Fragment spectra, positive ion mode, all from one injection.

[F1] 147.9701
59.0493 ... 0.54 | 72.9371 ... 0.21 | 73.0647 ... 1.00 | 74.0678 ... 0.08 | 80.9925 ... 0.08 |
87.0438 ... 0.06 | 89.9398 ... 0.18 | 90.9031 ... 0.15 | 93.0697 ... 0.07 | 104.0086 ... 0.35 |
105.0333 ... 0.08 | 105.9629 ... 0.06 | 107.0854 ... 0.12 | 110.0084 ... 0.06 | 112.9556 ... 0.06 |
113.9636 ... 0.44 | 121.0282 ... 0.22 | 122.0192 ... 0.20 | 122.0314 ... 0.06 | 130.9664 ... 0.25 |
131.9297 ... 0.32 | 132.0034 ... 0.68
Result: Precursor loses C2H5NO2 to 72.9371. No confident formula. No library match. RT 0.1 min.

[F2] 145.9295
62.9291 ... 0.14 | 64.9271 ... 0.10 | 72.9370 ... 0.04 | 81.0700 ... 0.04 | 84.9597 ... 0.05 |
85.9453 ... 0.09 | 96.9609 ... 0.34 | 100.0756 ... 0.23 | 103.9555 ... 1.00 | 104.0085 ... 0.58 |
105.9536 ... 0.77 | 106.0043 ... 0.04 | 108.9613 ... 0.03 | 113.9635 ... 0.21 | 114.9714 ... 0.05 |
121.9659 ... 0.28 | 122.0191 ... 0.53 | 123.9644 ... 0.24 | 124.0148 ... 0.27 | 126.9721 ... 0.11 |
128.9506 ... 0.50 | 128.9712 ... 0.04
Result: Likely iron adduct ion: FeC2H2O4+. RT 0.1 min.

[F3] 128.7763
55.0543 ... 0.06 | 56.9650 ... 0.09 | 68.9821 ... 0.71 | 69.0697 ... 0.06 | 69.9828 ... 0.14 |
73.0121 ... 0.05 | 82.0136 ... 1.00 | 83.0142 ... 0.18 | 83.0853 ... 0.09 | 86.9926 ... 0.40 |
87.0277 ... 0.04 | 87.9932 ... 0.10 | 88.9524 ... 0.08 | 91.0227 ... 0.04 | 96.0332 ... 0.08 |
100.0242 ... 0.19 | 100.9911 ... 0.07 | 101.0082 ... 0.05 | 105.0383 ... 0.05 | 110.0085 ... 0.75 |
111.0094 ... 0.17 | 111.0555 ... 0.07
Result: No confident formula. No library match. RT 1.1 min.

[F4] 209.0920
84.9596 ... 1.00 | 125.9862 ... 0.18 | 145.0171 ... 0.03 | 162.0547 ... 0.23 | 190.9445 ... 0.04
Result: Best ion formula, uncertain: C10H13N2O3+. Another ion of the same compound would help confirm this. Much of the strong signal is not assigned to this ion. RT 1.1 min.

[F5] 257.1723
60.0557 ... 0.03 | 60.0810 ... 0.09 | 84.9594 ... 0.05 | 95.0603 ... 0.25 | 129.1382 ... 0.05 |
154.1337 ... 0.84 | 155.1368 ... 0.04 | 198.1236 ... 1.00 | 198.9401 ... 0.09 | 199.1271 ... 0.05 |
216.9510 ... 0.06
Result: By mass alone: 154.1337 C8H16N3+, 129.1382 C7H17N2+, 95.0603 C5H7N2+, 60.0810 C3H10N+. Candidate ion formulas, none certain: C10H21N6O2+ (score 0.14, explains 73%). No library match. RT 1.2 min.

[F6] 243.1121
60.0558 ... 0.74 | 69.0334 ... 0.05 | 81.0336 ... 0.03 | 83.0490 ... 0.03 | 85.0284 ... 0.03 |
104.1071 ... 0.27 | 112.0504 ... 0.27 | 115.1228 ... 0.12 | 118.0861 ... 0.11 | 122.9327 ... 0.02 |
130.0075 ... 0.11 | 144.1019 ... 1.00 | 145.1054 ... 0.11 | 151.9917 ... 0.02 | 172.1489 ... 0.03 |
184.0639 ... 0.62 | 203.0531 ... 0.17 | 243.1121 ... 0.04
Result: By mass alone: 118.0861 C5H12NO2+, 115.1228 C6H15N2+, 104.1071 C5H14NO+. No confident formula. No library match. RT 1.3 min.

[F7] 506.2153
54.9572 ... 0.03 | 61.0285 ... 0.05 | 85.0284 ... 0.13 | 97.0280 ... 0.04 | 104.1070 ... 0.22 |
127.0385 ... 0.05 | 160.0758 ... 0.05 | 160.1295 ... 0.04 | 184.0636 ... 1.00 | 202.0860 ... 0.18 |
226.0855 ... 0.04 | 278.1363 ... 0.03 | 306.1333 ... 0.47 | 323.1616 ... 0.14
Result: By mass alone: 104.1070 C5H14NO+, 85.0284 C4H5O2+. No confident formula. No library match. RT 1.4 min.

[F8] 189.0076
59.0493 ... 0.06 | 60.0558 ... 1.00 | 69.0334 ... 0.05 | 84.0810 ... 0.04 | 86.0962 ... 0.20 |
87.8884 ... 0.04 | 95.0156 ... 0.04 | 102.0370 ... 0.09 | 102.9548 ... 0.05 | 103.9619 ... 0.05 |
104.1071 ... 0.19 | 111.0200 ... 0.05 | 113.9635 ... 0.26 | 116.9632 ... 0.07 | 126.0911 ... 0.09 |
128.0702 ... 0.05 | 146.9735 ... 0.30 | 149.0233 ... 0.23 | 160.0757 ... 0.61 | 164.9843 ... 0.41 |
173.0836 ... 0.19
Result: No confident formula. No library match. RT 1.5 min.

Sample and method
Organisms in the study include: Aspergillaceae sp., Meruliaceae sp.
Mass spectrometer: Q Exactive Plus
Preparation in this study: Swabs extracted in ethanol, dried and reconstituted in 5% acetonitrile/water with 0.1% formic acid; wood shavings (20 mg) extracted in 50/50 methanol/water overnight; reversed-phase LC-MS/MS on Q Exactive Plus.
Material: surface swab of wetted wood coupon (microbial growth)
Method: reverse phase LC-MS/MS, Q Exactive Plus
Extract: ethanol swab extract
Data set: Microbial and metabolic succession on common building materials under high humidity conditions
